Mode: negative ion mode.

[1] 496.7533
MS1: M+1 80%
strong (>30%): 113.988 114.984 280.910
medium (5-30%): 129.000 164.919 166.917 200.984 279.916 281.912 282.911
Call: Reads as inorganic or metal-containing ion. Estimated probability 0.80. RT 317 s.

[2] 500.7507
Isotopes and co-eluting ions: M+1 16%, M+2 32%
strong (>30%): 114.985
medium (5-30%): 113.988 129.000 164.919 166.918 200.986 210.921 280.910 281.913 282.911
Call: Reads as inorganic or metal-containing ion. Estimated probability 0.80. RT 317 s.

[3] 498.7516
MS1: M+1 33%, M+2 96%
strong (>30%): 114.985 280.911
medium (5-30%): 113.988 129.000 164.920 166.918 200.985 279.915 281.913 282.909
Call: Reads as inorganic or metal-containing ion. Estimated probability 0.80. RT 318 s.

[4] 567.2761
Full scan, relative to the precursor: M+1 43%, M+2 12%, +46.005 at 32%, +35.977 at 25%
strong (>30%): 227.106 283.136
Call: Ion formula probably C36H39O6-. Another ion of the same compound would help confirm this. RT 483 s.

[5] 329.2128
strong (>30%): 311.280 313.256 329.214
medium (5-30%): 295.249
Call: Ion formula probably C21H29O3-. The spectrum may be mixed. RT 494 s.

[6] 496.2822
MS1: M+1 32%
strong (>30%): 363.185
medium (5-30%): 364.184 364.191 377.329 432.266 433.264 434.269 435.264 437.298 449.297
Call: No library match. Formula candidates: C28H38N3O5- (score 0.60, explains 80%). The first would be C28H39N3O5 as [M-H]-. Under C28H38N3O5-: assigned ions: 435.264 C27H35N2O3-, 432.266 C27H34N3O2-. RT 582 s.

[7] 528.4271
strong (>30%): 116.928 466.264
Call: Ion formula probably C30H58NO6-. This scan alone may not settle the call. Some main peaks are unassigned, so the spectrum may be mixed. RT 668 s.

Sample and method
Sample origin: Asparagopsis taxiformis
MS platform: Bruker timsTOF
Sampling year: 2021
Time: Winter
Material: gametophyte thalli
Sample: chromatography: Reversed phase; Phenomenex Kinetex C18 (50 x 2.1mm,1.7um); sample source: sample
Project: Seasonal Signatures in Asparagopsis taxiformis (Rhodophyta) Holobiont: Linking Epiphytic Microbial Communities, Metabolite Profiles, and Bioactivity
